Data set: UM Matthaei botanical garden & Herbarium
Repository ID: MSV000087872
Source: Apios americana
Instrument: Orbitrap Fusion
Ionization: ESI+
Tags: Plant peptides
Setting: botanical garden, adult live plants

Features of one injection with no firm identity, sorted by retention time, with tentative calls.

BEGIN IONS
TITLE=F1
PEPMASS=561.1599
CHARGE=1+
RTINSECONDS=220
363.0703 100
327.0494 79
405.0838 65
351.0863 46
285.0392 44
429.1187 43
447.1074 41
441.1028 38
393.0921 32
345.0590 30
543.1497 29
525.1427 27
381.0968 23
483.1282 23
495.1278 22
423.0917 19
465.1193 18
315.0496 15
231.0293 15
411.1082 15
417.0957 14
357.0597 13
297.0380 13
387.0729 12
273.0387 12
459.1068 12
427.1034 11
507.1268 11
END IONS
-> C27H29O13+; most likely C27H28O13 as [M+H]+. No structure assigned. Confidence 0.77.

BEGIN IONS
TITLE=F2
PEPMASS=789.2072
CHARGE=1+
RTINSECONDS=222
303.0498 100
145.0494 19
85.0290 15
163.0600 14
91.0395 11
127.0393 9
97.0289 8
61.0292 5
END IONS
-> Fragment formulas: 303.0498 C15H11O7+, 163.0600 C6H11O5+, 145.0494 C6H9O4+, 85.0290 C4H5O2+. C33H41O22+; most likely C33H40O22 as [M+H]+. No structure assigned. Class: Flavonoids. Confidence 0.97.
Ranked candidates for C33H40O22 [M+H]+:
  O=c1c(OC2OC(CO)C(O)C(O)C2OC2OC(CO)C(O)C(O)C2O)c(-c2ccc(O)c(O)c2)oc2cc(OC3OC(CO)C(O)C(O)C3O)cc(O)c12, p=7%
  O=c1c(OC2OC(CO)C(O)C(O)C2O)c(-c2ccc(O)c(O)c2)oc2cc(OC3OC(CO)C(OC4OC(CO)C(O)C(O)C4O)C(O)C3O)cc(O)c12, p=3%
  Quercetin 3-sophorotrioside, O=c1c(OC2OC(CO)C(O)C(O)C2OC2OC(CO)C(O)C(O)C2OC2OC(CO)C(O)C(O)C2O)c(-c2ccc(O)c(O)c2)oc2cc(O)cc(O)c12, p=3%
  other, p=87%

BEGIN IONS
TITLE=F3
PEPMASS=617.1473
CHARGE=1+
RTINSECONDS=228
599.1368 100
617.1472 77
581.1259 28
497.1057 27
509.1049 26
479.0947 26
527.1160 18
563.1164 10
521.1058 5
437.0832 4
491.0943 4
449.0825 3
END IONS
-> Peaks explained: 599.1368 C27H28NaO14+, 527.1160 C24H24NaO12+, 509.1049 C24H22NaO11+, 479.0947 C23H20NaO10+, 437.0832 C21H18NaO9+. Likely Vicenin 2, O=c1cc(-c2ccc(O)cc2)oc2c(C3OC(CO)C(O)C(O)C3O)c(O)c(C3OC(CO)C(O)C(O)C3O)c(O)c12 (C27H30O15, [M+Na]+). Class: Flavonoids. Confidence 0.83.
Ranked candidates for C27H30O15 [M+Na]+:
  Vicenin 2, O=c1cc(-c2ccc(O)cc2)oc2c(C3OC(CO)C(O)C(O)C3O)c(O)c(C3OC(CO)C(O)C(O)C3O)c(O)c12, p=83%
  O=c1c(-c2ccc(O)cc2)coc2c(C3OC(CO)C(O)C(O)C3O)c(O)c(C3OC(CO)C(O)C(O)C3O)c(O)c12, p=4%
  other, p=13%

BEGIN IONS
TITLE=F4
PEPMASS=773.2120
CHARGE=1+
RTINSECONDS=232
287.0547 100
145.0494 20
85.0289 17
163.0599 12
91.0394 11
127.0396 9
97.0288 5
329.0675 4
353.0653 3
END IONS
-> C33H41O21+; most likely C33H40O21 as [M+H]+. No structure assigned. A better scan would help confirm this. Confidence 0.89.
Ranked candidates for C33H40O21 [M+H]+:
  CC1OC(OC2C(Oc3c(-c4ccc(O)c(O)c4)oc4cc(OC5OC(CO)C(O)C(O)C5O)cc(O)c4c3=O)OC(CO)C(O)C2O)C(O)C(O)C1O, p=6%
  CC1OC(OCC2OC(Oc3c(-c4ccc(O)cc4)oc4cc(O)c(OC5OC(CO)C(O)C(O)C5O)c(O)c4c3=O)C(O)C(O)C2O)C(O)C(O)C1O, p=3%
  CC1OC(OCC2OC(Oc3cc(O)c4c(=O)c(OC5OC(CO)C(O)C(O)C5O)c(-c5ccc(O)c(O)c5)oc4c3)C(O)C(O)C2O)C(O)C(O)C1O, p=3%
  other, p=88%

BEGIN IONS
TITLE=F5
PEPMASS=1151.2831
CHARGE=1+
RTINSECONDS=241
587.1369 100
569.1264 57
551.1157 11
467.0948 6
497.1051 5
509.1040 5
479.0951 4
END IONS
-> The ion is C52H56NaO28+. Much of the strong signal is not assigned to this ion.

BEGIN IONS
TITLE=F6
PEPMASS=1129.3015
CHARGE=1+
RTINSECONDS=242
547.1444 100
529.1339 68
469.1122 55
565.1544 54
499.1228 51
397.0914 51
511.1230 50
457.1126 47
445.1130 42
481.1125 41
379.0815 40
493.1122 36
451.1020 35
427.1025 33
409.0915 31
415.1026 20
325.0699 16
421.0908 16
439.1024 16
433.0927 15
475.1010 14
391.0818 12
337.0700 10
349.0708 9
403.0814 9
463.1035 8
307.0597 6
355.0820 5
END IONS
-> The ion is C52H57O28+. Class: Flavonoids. Confidence 1.00.

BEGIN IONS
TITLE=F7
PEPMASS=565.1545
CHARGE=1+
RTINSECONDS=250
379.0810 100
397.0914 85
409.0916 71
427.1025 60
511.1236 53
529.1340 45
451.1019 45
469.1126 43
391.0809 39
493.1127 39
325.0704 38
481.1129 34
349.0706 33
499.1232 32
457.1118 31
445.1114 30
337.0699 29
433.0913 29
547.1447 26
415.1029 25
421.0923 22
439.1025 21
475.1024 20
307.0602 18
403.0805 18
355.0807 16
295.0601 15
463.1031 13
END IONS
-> The ion is C26H29O14+. Class: Flavonoids. Confidence 1.00.

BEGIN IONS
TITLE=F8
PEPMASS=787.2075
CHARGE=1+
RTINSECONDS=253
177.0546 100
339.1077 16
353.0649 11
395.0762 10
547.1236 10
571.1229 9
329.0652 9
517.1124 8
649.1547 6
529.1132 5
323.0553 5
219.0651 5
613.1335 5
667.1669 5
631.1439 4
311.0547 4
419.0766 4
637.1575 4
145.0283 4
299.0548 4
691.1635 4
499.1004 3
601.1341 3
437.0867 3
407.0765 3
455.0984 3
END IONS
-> [M+H]+ of C37H38O19; a weak lead is COc1cc(C=CC(=O)OC2C(c3c(O)c(C4OC(CO)C(O)C(O)C4O)c(O)c4c(=O)cc(-c5ccc(O)c(O)c5)oc34)OC(CO)C(O)C2O)ccc1O or something close to it. Class: Flavonoids. Confidence 0.52.

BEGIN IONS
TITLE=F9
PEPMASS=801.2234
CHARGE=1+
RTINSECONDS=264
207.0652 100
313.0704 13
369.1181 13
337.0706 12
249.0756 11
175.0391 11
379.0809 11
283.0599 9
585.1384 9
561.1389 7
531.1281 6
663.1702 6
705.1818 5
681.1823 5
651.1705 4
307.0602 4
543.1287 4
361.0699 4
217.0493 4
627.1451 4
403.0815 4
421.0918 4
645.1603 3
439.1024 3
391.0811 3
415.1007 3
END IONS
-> Assigned ions: 369.1181 C17H21O9+, 313.0704 C17H13O6+, 207.0652 C11H11O4+. [M+H]+ of C38H40O19; a weak lead is COc1cc(C=CC(=O)OC2C(c3c(O)c(C4OC(CO)C(O)C(O)C4O)c4oc(-c5ccc(O)cc5)cc(=O)c4c3O)OC(CO)C(O)C2O)cc(OC)c1O or something close to it. Class: Flavonoids. Confidence 0.52.
Ranked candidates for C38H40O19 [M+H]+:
  COc1cc(C=CC(=O)OC2C(c3c(O)c(C4OC(CO)C(O)C(O)C4O)c(O)c4c(=O)cc(-c5ccc(O)cc5)oc34)OC(CO)C(O)C2O)cc(OC)c1O, p=29%
  COc1cc(C=CC(=O)OC2C(c3c(O)c(C4OC(CO)C(O)C(O)C4O)c4oc(-c5ccc(O)cc5)cc(=O)c4c3O)OC(CO)C(O)C2O)cc(OC)c1O, p=16%
  other, p=55%

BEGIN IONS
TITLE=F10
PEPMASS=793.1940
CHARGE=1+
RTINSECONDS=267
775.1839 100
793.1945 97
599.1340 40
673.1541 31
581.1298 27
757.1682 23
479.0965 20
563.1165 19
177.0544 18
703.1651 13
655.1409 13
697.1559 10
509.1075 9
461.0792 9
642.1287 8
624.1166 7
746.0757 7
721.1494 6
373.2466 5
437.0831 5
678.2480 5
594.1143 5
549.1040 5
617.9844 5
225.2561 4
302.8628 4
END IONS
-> [M+Na]+ of C37H38O18; a weak lead is Apigenin 6-C-(2-O-feruloyl)glucoside 8-C-glucoside, COc1cc(C=CC(=O)OC2C(c3c(O)c(C4OC(CO)C(O)C(O)C4O)c(O)c4c(=O)cc(-c5ccc(O)cc5)oc34)OC(CO)C(O)C2O)ccc1O or something close to it. Confidence 0.52.
Ranked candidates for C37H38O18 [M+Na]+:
  Apigenin 6-C-(2-O-feruloyl)glucoside 8-C-glucoside, COc1cc(C=CC(=O)OC2C(c3c(O)c(C4OC(CO)C(O)C(O)C4O)c(O)c4c(=O)cc(-c5ccc(O)cc5)oc34)OC(CO)C(O)C2O)ccc1O, p=18%
  COc1cc(C=CC(=O)OC2C(c3c(O)c(C4OC(CO)C(O)C(O)C4O)c4oc(-c5ccc(O)cc5)cc(=O)c4c3O)OC(CO)C(O)C2O)ccc1O, p=5%
  other, p=77%

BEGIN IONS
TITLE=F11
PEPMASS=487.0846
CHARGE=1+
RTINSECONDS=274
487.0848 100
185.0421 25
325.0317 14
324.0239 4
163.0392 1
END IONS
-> [M+Na]+ of C21H20O12; a weak lead is Hyperoside, O=c1c(OC2OC(CO)C(O)C(O)C2O)c(-c2ccc(O)c(O)c2)oc2cc(O)cc(O)c12 or something close to it. Confidence 0.65.
Ranked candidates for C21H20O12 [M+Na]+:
  Hyperoside, O=c1c(OC2OC(CO)C(O)C(O)C2O)c(-c2ccc(O)c(O)c2)oc2cc(O)cc(O)c12, p=65%
  Isoquercitroside, O=c1c(OC2OC(C(O)CO)C(O)C2O)c(-c2ccc(O)c(O)c2)oc2cc(O)cc(O)c12, p=8%
  other, p=27%

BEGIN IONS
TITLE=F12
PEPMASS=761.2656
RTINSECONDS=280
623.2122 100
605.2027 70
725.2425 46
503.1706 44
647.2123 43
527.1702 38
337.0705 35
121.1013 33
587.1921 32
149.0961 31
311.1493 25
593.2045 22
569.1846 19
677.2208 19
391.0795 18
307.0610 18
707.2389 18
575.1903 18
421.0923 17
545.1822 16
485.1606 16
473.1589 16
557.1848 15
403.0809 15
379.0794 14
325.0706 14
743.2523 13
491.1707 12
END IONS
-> By mass alone: 121.1013 C9H13+.

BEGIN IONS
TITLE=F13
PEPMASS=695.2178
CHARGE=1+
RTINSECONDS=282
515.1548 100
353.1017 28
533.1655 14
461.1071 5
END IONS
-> C32H39O17+; most likely C32H38O17 as [M+H]+. No structure assigned. A better scan would help confirm this. Confidence 0.80.

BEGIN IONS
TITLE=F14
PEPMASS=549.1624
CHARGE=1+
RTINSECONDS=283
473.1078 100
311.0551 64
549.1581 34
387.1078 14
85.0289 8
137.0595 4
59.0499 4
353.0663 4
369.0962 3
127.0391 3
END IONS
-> Best ion formula, uncertain: C26H29O13+. A better scan would help confirm this. Confidence 0.63.

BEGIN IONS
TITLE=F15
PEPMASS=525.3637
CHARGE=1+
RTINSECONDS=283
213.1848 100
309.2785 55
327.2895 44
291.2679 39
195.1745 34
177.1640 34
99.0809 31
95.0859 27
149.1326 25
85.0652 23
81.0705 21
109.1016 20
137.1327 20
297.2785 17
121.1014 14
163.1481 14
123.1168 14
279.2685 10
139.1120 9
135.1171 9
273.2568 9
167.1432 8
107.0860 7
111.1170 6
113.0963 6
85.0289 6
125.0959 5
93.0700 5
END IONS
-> C26H53O10+; most likely C26H52O10 as [M+H]+. No structure assigned. A better scan would help confirm this. Confidence 0.85.

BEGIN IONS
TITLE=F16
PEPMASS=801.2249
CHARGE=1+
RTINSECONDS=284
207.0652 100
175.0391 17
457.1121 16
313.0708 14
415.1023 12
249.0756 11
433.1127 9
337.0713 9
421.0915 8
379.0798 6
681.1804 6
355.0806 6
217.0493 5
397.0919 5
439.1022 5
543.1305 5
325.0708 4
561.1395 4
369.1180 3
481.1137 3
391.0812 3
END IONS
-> Fragment formulas: 457.1121 C23H21O10+, 313.0708 C17H13O6+, 207.0652 C11H11O4+, 175.0391 C10H7O3+. [M+H]+ of C38H40O19; a weak lead is COc1cc(C=CC(=O)OC2C(c3c(O)c(C4OC(CO)C(O)C(O)C4O)c4oc(-c5ccc(O)cc5)cc(=O)c4c3O)OC(CO)C(O)C2O)cc(OC)c1O or something close to it. Class: Flavonoids. Confidence 0.52.
Ranked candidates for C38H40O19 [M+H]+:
  COc1cc(C=CC(=O)OC2C(c3c(O)c(C4OC(CO)C(O)C(O)C4O)c(O)c4c(=O)cc(-c5ccc(O)cc5)oc34)OC(CO)C(O)C2O)cc(OC)c1O, p=29%
  COc1cc(C=CC(=O)OC2C(c3c(O)c(C4OC(CO)C(O)C(O)C4O)c4oc(-c5ccc(O)cc5)cc(=O)c4c3O)OC(CO)C(O)C2O)cc(OC)c1O, p=16%
  other, p=55%

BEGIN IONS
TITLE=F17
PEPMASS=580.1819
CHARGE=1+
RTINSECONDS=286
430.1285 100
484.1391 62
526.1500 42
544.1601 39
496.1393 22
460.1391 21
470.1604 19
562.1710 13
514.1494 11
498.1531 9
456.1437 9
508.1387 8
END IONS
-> Fragments: 484.1391 C28H22NO7+, 430.1285 C25H20NO6+. Best ion formula, uncertain: C30H30NO11+. Confidence 0.66.

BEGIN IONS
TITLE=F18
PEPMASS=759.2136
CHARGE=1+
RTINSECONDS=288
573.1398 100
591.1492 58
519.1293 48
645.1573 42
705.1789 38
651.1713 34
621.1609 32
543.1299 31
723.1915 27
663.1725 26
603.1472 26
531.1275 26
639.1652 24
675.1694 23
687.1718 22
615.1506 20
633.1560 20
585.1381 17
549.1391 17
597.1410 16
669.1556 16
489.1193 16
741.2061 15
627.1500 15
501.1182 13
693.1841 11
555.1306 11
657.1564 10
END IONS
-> Best ion formula, uncertain: C36H39O18+. Confidence 0.63.

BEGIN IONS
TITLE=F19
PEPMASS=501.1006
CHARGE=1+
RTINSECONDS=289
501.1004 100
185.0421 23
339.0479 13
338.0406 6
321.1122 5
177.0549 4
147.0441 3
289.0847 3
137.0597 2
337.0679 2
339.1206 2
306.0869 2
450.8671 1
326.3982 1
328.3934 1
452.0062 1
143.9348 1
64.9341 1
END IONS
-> Peaks explained: 339.0479 C16H12NaO7+, 321.1122 C20H17O4+, 185.0421 C6H10NaO5+. Likely Isorhamnetin-3-O-glucoside, COc1cc(-c2oc3cc(O)cc(O)c3c(=O)c2OC2OC(CO)C(O)C(O)C2O)ccc1O or a close isomer (C22H22O12, [M+Na]+). Class: Flavonoids. Confidence 0.89.
Ranked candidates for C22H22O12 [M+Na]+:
  Isorhamnetin-3-O-glucoside, COc1cc(-c2oc3cc(O)cc(O)c3c(=O)c2OC2OC(CO)C(O)C(O)C2O)ccc1O, p=46%
  Rhamnetin 3-galactoside, COc1cc(O)c2c(=O)c(OC3OC(CO)C(O)C(O)C3O)c(-c3ccc(O)c(O)c3)oc2c1, p=38%
  other, p=16%
